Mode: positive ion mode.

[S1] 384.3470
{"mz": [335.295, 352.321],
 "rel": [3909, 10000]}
The ion is C23H46NO3+. Confidence 1.00.
Structure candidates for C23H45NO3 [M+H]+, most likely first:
  11% Serinolamide A, CCCCCCCCCCCCCC=CCCC(=O)N(C)C(CO)COC
  4% methyl 4-(octadecylamino)-4-oxobutanoate, CCCCCCCCCCCCCCCCCCNC(=O)CCC(=O)OC
  85% other
Peak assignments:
  352.321 C22H42NO2+ (loss of CH4O)
  335.295 C22H39O2+ (loss of CH7NO)

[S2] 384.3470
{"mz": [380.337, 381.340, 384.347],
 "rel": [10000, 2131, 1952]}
The ion is C23H46NO3+. A better scan would help confirm this. Some main peaks are unassigned, so the spectrum may be mixed.

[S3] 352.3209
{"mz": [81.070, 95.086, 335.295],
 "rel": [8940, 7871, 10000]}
The ion is C22H42NO2+. Confidence 0.99.
Peak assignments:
  335.295 C22H39O2+ (loss of NH3)
  95.086 C7H11+
  81.070 C6H9+

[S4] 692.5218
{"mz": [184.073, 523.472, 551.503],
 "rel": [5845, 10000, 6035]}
The ion is C37H75NO8P+. Likely class: Glycerophospholipids. Confidence 0.90.
Peak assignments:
  551.503 C35H67O4+
  523.472 C33H63O4+
  184.073 C5H15NO4P+

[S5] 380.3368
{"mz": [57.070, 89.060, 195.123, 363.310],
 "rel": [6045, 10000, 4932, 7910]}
[M+NH4]+ of C20H42O5; a weak lead is 3,6,9,12-Tetraoxatetracosan-1-ol, CCCCCCCCCCCCOCCOCCOCCOCCO or something close to it. Likely class: Organooxygen compounds. Confidence 0.65.
Structure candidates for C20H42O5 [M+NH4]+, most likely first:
  65% 3,6,9,12-Tetraoxatetracosan-1-ol, CCCCCCCCCCCCOCCOCCOCCOCCO
  35% other
Peak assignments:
  363.310 C20H43O5+ (loss of NH3)
  195.123 C8H19O5+
  57.070 C4H9+

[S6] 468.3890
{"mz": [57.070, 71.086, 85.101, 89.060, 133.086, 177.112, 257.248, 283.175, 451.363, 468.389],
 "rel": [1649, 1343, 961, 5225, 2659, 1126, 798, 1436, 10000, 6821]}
[M+NH4]+ of C24H50O7; a weak lead is Hexaethylene glycol monododecyl ether, CCCCCCCCCCCCOCCOCCOCCOCCOCCOCCO or something close to it. Likely class: Organooxygen compounds. Confidence 0.66.
Structure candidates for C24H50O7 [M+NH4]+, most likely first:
  66% Hexaethylene glycol monododecyl ether, CCCCCCCCCCCCOCCOCCOCCOCCOCCOCCO
  34% other
Peak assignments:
  468.389 C24H54NO7+ (precursor)
  451.363 C24H51O7+ (loss of NH3)
  283.175 C12H27O7+
  257.248 C16H33O2+
  85.101 C6H13+
  71.086 C5H11+
  57.070 C4H9+

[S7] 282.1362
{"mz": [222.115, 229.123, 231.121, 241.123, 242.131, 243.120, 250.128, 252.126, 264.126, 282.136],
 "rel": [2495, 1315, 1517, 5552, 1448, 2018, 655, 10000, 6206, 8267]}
Formula candidates: C14H21ClN3O+ (score 0.31, explains 67%); C13H21N3O2P+ (score 0.13, explains 78%). Precursor loses H2O to 264.126, CH2O to 252.126, C2H4O2 to 222.115.

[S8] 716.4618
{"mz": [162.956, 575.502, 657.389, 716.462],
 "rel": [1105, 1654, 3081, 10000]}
Likely the lipid PC 28:0 (C36H72NO8P, [M+K]+). Another ion of the same compound would help confirm this. Confidence 0.89.
Peak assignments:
  716.462 C36H72KNO8P+ (precursor)
  657.389 C33H63KO8P+ (loss of C3H9N)
  162.956 C2H5KO4P+

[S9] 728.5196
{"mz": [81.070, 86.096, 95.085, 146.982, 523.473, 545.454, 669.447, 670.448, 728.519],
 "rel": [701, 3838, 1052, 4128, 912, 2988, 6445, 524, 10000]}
Ion C38H76NNaO8P+, likely [M+Na]+ of C38H76NO8P; structure open. Likely class: Glycerophospholipids. Confidence 0.74.
Peak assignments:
  728.519 C38H76NNaO8P+ (precursor)
  669.447 C35H67NaO8P+ (loss of C3H9N)
  545.454 C33H62NaO4+
  523.473 C33H63O4+
  146.982 C2H5NaO4P+
  95.085 C7H11+
  86.096 C5H12N+
  81.070 C6H9+

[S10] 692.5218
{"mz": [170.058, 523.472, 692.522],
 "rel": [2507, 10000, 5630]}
Ion formula probably C37H75NO8P+. Likely class: Glycerophospholipids. Confidence 0.73.
Peak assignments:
  692.522 C37H75NO8P+ (precursor)
  523.472 C33H63O4+
  170.058 C4H13NO4P+

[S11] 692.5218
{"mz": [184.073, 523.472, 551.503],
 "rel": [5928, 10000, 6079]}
Ion formula probably C37H75NO8P+. Likely class: Glycerophospholipids. Confidence 0.90.
Peak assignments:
  551.503 C35H67O4+
  523.472 C33H63O4+
  184.073 C5H15NO4P+

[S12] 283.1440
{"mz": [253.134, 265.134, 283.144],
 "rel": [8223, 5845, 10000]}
The ion is C17H19N2O2+. A better scan would help confirm this. Confidence 0.97.
Peak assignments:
  283.144 C17H19N2O2+ (precursor)
  265.134 C17H17N2O+ (loss of H2O)
  253.134 C16H17N2O+ (loss of CH2O)

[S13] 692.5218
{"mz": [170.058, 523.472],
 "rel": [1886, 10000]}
Ion formula probably C37H75NO8P+. Likely class: Glycerophospholipids. Confidence 0.73.
Peak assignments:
  523.472 C33H63O4+
  170.058 C4H13NO4P+

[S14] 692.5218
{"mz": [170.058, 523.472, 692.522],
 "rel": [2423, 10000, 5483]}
Ion formula probably C37H75NO8P+. Likely class: Glycerophospholipids. Confidence 0.73.
Peak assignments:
  692.522 C37H75NO8P+ (precursor)
  523.472 C33H63O4+
  170.058 C4H13NO4P+

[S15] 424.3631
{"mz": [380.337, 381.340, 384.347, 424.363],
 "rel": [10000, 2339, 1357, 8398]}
The ion is C22H50NO6+. A better scan would help confirm this.
